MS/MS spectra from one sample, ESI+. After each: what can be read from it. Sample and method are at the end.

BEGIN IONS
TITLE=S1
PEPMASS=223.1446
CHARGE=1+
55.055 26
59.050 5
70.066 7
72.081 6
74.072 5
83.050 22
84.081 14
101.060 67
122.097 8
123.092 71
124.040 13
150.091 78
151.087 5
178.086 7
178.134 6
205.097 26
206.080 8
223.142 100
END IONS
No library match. Ranked ion formulas (unconfirmed): C12H19N2O2+ (score 0.26, explains 78%). Fragments with one fitting formula: 151.087 C8H11N2O+, 150.091 C9H12NO+, 124.040 C6H6NO2+, 123.092 C7H11N2+, 122.097 C8H12N+, 101.060 C5H9O2+, 84.081 C5H10N+, 83.050 C5H7O+, 74.072 C2H8N3+, 72.081 C4H10N+, 70.066 C4H8N+, 59.050 C3H7O+, 55.055 C4H7+. Commonly read as 84.081 (lysine or pipecolate immonium), though other structures fit. tR 0.5 min.

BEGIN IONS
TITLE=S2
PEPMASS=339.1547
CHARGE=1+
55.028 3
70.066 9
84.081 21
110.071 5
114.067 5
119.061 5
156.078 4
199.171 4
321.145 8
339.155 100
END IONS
[M+H]+ of C16H22N2O6; best candidate, uncertain: Nicotine glucuronide, CN1CCCC1c1ccc[n+](C2OC(C(=O)[O-])C(O)C(O)C2O)c1. tR 0.4 min.
Structure candidates for C16H22N2O6 [M+H]+, most likely first: Nicotine glucuronide, CN1CCCC1c1ccc[n+](C2OC(C(=O)[O-])C(O)C(O)C2O)c1 (0.60); other (0.40)
Annotated peaks: 70.066 C4H8N+; 84.081 C5H10N+; 119.061 C7H7N2+; 321.145 C16H21N2O5+ loss of H2O; 339.155 precursor

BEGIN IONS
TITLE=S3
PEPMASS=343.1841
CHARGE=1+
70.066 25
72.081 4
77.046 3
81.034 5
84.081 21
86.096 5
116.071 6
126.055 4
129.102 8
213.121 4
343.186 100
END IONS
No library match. Formula: undetermined. Fragments with one fitting formula: 129.102 C6H13N2O+, 126.055 C6H8NO2+, 116.071 C5H10NO2+, 86.096 C5H12N+, 84.081 C5H10N+, 81.034 C5H5O+, 72.081 C4H10N+, 70.066 C4H8N+. Commonly read as 86.096 (leucine or isoleucine immonium), 84.081 (lysine or pipecolate immonium), 70.066 (proline immonium), though other structures fit. tR 0.5 min.

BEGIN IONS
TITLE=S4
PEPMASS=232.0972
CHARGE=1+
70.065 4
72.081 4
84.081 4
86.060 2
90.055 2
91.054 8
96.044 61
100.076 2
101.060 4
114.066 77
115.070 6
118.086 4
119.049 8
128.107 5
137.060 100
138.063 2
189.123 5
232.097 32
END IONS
Ion formula probably C13H14NO3+. tR 0.5 min.
Structure candidates for C13H14NO3 [M]+, most likely first: Oc1ccc[n+](CCc2ccc(O)c(O)c2)c1 (in silico) (0.18); other (0.82)
Annotated peaks: 84.081 C5H10N+; 91.054 C7H7+; 96.044 C5H6NO+; 119.049 C8H7O+; 137.060 C8H9O2+ loss of C5H5NO; 232.097 precursor

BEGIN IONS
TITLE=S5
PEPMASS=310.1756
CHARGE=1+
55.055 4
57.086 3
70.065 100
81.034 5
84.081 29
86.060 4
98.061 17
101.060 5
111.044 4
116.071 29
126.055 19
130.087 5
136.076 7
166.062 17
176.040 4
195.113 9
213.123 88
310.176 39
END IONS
[M+H]+ of C15H23N3O4; probably Pro-Pro-Pro, O=C(O)C1CCCN1C(=O)C1CCCN1C(=O)C1CCCN1 or a near isomer. Class: Polypeptides. tR 0.4 min.
Structure candidates for C15H23N3O4 [M+H]+, most likely first: Pro-Pro-Pro, O=C(O)C1CCCN1C(=O)C1CCCN1C(=O)C1CCCN1 (0.77); other (0.23)
Annotated peaks: 55.055 C4H7+; 70.065 C4H8N+; 81.034 C5H5O+; 84.081 C5H10N+; 86.060 C4H8NO+; 98.061 C5H8NO+; 101.060 C5H9O2+; 111.044 C6H7O2+; 116.071 C5H10NO2+; 126.055 C6H8NO2+; 130.087 C6H12NO2+; 136.076 C8H10NO+; 166.062 C7H8N3O2+; 195.113 C10H15N2O2+; 213.123 C10H17N2O3+ loss of C5H7NO; 310.176 precursor

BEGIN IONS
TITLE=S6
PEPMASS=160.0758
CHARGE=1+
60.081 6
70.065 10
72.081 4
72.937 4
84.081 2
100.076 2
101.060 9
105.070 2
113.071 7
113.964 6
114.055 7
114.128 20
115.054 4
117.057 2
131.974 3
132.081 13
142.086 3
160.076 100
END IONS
Ion C10H10NO+, likely [M+H]+ of C10H9NO; structure open. tR 0.4 min.

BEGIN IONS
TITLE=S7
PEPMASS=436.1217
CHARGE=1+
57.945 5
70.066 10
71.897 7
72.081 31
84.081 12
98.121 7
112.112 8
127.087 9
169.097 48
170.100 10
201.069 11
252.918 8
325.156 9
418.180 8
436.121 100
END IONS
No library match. Formula: undetermined. Fragments with one fitting formula: 169.097 C8H13N2O2+, 127.087 C6H11N2O+, 112.112 C7H14N+, 84.081 C5H10N+, 72.081 C4H10N+, 70.066 C4H8N+. Commonly read as 84.081 (lysine or pipecolate immonium), 70.066 (proline immonium), though other structures fit. tR 0.4 min.

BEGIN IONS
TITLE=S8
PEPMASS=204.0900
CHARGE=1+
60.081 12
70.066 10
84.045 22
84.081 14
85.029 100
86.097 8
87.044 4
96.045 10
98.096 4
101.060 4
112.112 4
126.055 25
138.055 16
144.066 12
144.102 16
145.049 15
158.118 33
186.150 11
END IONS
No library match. Formula: undetermined. Fragments with one fitting formula: 138.055 C7H8NO2+, 96.045 C5H6NO+, 86.097 C5H12N+, 84.081 C5H10N+, 84.045 C4H6NO+, 70.066 C4H8N+. Commonly read as 84.045 (glutamate or glutamine fragment), though other structures fit. tR 0.5 min.

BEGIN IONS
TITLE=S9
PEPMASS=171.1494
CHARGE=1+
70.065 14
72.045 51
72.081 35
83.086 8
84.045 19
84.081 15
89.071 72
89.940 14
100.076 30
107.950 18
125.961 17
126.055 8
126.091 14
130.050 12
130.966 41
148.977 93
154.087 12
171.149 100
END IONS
Ion formula probably C9H19N2O+. tR 0.4 min.
Annotated peaks: 70.065 C4H8N+; 72.045 C3H6NO+ loss of C6H13N; 72.081 C4H10N+ loss of C5H9NO; 83.086 C6H11+ loss of C3H8N2O; 84.045 C4H6NO+ loss of C5H13N; 84.081 C5H10N+ loss of C4H9NO; 89.071 C3H9N2O+ loss of C6H10; 100.076 C5H10NO+ loss of C4H9N; 126.091 C7H12NO+ loss of C2H7N; 171.149 precursor

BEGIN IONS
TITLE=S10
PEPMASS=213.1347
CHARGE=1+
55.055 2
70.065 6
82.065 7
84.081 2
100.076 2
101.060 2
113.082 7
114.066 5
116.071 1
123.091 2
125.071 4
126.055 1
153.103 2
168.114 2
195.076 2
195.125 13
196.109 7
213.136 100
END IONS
Ion formula C9H17N4O2+; adduct and structure open. tR 0.4 min.
Annotated peaks: 55.055 C4H7+; 70.065 C4H8N+; 82.065 C5H8N+; 84.081 C5H10N+; 100.076 C5H10NO+; 101.060 C5H9O2+; 113.082 C4H9N4+; 114.066 C4H8N3O+ loss of C5H9NO; 123.091 C7H11N2+ loss of C2H6N2O2; 125.071 C6H9N2O+ loss of C3H8N2O; 126.055 C6H8NO2+ loss of C3H9N3; 153.103 C8H13N2O+ loss of CH4N2O; 196.109 C9H14N3O2+ loss of NH3; 213.136 precursor

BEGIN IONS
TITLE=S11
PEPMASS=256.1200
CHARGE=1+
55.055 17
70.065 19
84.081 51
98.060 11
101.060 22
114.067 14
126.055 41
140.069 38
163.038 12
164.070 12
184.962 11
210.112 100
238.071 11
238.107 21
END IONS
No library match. Formula: undetermined. Fragments with one fitting formula: 126.055 C6H8NO2+, 98.060 C5H8NO+, 84.081 C5H10N+, 70.065 C4H8N+, 55.055 C4H7+. Commonly read as 84.081 (lysine or pipecolate immonium), 70.065 (proline immonium), though other structures fit. tR 0.5 min.

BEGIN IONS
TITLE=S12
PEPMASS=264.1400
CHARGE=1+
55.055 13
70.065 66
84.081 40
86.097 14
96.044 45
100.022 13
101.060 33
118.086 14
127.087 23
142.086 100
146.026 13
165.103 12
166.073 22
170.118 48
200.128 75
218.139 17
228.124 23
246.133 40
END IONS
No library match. Formula: undetermined. Fragments with one fitting formula: 96.044 C5H6NO+, 86.097 C5H12N+, 84.081 C5H10N+, 70.065 C4H8N+, 55.055 C4H7+. Commonly read as 84.081 (lysine or pipecolate immonium), 70.065 (proline immonium), though other structures fit. tR 0.4 min.

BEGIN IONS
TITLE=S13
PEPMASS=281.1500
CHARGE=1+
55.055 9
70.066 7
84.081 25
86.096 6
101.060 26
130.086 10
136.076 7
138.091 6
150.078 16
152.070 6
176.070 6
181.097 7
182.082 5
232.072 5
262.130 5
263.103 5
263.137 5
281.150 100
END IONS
Ion formula probably C14H21N2O4+. Another ion of the same compound would help confirm this. tR 0.4 min.
Annotated peaks: 55.055 C4H7+; 70.066 C4H8N+; 84.081 C5H10N+; 86.096 C5H12N+; 101.060 C5H9O2+; 130.086 C6H12NO2+; 136.076 C8H10NO+; 138.091 C8H12NO+; 152.070 C8H10NO2+; 176.070 C10H10NO2+; 181.097 C9H13N2O2+; 182.082 C9H12NO3+ loss of C5H9NO; 281.150 precursor

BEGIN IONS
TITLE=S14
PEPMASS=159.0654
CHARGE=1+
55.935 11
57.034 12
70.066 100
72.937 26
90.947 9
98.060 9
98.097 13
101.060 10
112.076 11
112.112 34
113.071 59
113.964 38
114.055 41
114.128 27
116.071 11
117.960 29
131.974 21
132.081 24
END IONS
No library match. Formula: undetermined. Fragments with one fitting formula: 114.055 C5H8NO2+, 113.071 C5H9N2O+, 101.060 C5H9O2+, 98.060 C5H8NO+, 57.034 C3H5O+. tR 0.5 min.

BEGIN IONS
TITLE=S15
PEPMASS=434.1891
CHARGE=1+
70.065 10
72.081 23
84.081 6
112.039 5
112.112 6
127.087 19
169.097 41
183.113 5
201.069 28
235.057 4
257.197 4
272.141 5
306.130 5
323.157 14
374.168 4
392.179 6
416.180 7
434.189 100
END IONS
Ion C17H32N5O4S2+, likely [M+H]+ of C17H31N5O4S2; structure open. Class: Carboxylic acids and derivatives. tR 0.4 min.
Annotated peaks: 70.065 C4H8N+; 72.081 C4H10N+; 84.081 C5H10N+; 112.039 C5H6NO2+; 112.112 C7H14N+; 127.087 C6H11N2O+; 169.097 C8H13N2O2+; 183.113 C9H15N2O2+; 257.197 C12H25N4O2+; 306.130 C12H24N3O2S2+; 323.157 C12H27N4O2S2+; 374.168 C15H28N5O2S2+ loss of C2H4O2; 392.179 C15H30N5O3S2+ loss of C2H2O; 416.180 C17H30N5O3S2+ loss of H2O; 434.189 precursor

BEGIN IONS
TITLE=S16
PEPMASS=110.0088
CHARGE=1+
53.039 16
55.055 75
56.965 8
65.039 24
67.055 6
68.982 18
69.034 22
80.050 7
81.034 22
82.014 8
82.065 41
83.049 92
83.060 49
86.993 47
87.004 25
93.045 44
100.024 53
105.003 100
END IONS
Likely magnesium adduct ion: MgC3H4NO2+. tR 0.4 min.

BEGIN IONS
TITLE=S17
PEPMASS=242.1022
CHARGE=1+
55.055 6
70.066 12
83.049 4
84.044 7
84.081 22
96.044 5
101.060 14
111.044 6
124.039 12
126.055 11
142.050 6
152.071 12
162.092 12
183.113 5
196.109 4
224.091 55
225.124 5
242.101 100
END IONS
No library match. Formula: undetermined. Losses from the precursor: H2O to 224.091. Fragments with one fitting formula: 152.071 C8H10NO2+, 142.050 C6H8NO3+, 126.055 C6H8NO2+, 124.039 C6H6NO2+, 111.044 C6H7O2+, 101.060 C5H9O2+, 96.044 C5H6NO+, 84.081 C5H10N+, 84.044 C4H6NO+, 83.049 C5H7O+, 70.066 C4H8N+, 55.055 C4H7+. Commonly read as 84.081 (lysine or pipecolate immonium), 70.066 (proline immonium), though other structures fit. tR 0.4 min.

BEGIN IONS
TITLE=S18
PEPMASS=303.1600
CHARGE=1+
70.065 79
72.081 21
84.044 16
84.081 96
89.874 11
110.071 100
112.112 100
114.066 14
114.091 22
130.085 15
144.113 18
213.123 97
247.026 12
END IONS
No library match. Formula: undetermined. Fragments with one fitting formula: 144.113 C6H14N3O+, 114.091 C6H12NO+, 114.066 C4H8N3O+, 112.112 C7H14N+, 110.071 C5H8N3+, 84.081 C5H10N+, 84.044 C4H6NO+, 72.081 C4H10N+, 70.065 C4H8N+. Commonly read as 110.071 (histidine immonium), 84.081 (lysine or pipecolate immonium), 84.044 (glutamate or glutamine fragment), though other structures fit. tR 0.4 min.

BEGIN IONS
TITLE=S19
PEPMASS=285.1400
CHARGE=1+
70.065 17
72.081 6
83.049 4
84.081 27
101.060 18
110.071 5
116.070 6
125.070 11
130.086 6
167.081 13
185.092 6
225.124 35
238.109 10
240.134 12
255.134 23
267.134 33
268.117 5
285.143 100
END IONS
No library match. Formula: undetermined. Fragments with one fitting formula: 130.086 C6H12NO2+, 116.070 C5H10NO2+, 84.081 C5H10N+, 83.049 C5H7O+, 72.081 C4H10N+, 70.065 C4H8N+. Commonly read as 84.081 (lysine or pipecolate immonium), 70.065 (proline immonium), though other structures fit. tR 0.4 min.

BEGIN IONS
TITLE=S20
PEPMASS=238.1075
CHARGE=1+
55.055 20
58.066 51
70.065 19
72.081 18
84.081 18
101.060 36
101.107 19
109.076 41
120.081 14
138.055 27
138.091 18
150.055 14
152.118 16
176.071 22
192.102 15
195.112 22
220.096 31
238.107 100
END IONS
Ion C12H16NO4+, likely [M+H]+ of C12H15NO4; structure open. tR 0.5 min.
Structure candidates for C12H15NO4 [M+H]+, most likely first: 4-(4-carboxybutylamino)benzoic acid, O=C(O)CCCCNc1ccc(C(=O)O)cc1 (0.15); other (0.85)
Annotated peaks: 55.055 C4H7+; 58.066 C3H8N+; 70.065 C4H8N+; 72.081 C4H10N+; 84.081 C5H10N+; 101.060 C5H9O2+; 120.081 C8H10N+; 138.055 C7H8NO2+; 138.091 C8H12NO+; 150.055 C8H8NO2+ loss of C4H8O2; 176.071 C10H10NO2+ loss of C2H6O2; 192.102 C11H14NO2+ loss of CH2O2; 220.096 C12H14NO3+ loss of H2O; 238.107 precursor

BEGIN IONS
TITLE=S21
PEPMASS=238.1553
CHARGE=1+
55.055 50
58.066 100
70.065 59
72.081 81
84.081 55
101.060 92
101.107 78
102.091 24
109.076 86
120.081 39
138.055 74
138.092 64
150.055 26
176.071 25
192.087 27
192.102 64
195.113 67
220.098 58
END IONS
Ion formula probably C12H20N3O2+. This scan alone may not settle the call. tR 0.5 min.
Annotated peaks: 55.055 C4H7+; 58.066 C3H8N+; 70.065 C4H8N+; 72.081 C4H10N+; 84.081 C5H10N+; 101.060 C5H9O2+; 101.107 C5H13N2+; 102.091 C5H12NO+; 109.076 C6H9N2+; 120.081 C8H10N+; 138.055 C7H8NO2+; 138.092 C8H12NO+; 150.055 C8H8NO2+ loss of C4H12N2; 192.102 C11H14NO2+ loss of CH6N2; 195.113 C10H15N2O2+ loss of C2H5N

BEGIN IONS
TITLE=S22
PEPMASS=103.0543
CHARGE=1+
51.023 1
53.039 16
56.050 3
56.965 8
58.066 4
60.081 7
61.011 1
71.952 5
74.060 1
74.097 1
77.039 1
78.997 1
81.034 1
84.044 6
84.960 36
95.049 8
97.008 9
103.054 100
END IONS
Ion formula C8H7+; adduct and structure open. This scan alone may not settle the call. tR 0.5 min.

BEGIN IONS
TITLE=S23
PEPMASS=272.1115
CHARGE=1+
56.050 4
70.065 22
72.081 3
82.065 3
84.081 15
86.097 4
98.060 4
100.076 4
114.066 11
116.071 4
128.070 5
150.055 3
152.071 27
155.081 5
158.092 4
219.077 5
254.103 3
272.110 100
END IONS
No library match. Ranked ion formulas (unconfirmed): C11H15N5NaO2+ (score 0.10, explains 88%). Fragments with one fitting formula: 155.081 C7H11N2O2+, 152.071 C8H10NO2+, 128.070 C6H10NO2+, 116.071 C5H10NO2+, 114.066 C4H8N3O+, 100.076 C5H10NO+, 98.060 C5H8NO+, 86.097 C5H12N+, 84.081 C5H10N+, 82.065 C5H8N+, 72.081 C4H10N+, 70.065 C4H8N+, 56.050 C3H6N+. Commonly read as 84.081 (lysine or pipecolate immonium), 70.065 (proline immonium), though other structures fit. tR 0.4 min.

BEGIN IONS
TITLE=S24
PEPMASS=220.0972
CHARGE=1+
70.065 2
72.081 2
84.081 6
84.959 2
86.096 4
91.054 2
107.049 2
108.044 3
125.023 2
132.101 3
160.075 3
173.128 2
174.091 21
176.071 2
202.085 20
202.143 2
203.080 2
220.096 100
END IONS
Ion formula probably C12H14NO3+. tR 0.5 min.
Annotated peaks: 70.065 C4H8N+; 72.081 C4H10N+; 84.081 C5H10N+; 91.054 C7H7+; 107.049 C7H7O+; 108.044 C6H6NO+; 125.023 C6H5O3+ loss of C6H9N; 160.075 C10H10NO+ loss of C2H4O2; 174.091 C11H12NO+ loss of CH2O2; 176.071 C10H10NO2+ loss of C2H4O; 220.096 precursor

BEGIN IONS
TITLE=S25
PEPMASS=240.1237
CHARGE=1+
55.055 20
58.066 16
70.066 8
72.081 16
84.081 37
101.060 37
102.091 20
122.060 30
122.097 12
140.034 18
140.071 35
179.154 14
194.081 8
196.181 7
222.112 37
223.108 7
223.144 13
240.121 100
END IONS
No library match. Ranked ion formulas (unconfirmed): C12H18NO4+ (score 0.77, explains 81%). Top candidate: [M+H]+ of C12H17NO4. If C12H18NO4+: peaks explained: 222.112 C12H16NO3+, 194.081 C10H12NO3+, 140.071 C7H10NO2+, 140.034 C6H6NO3+, 122.097 C8H12N+, 122.060 C7H8NO+, 102.091 C5H12NO+, 101.060 C5H9O2+, 84.081 C5H10N+, 72.081 C4H10N+, 70.066 C4H8N+, 58.066 C3H8N+, 55.055 C4H7+. Losses from the precursor: H2O to 222.112, C2H6O to 194.081. tR 0.5 min.

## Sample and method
Species: Rattus
MS platform: Q Exactive
Preparation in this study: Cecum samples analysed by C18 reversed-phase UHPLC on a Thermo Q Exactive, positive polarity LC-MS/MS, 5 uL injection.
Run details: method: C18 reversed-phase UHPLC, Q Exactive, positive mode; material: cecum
Title: SEED - Rat Cecum
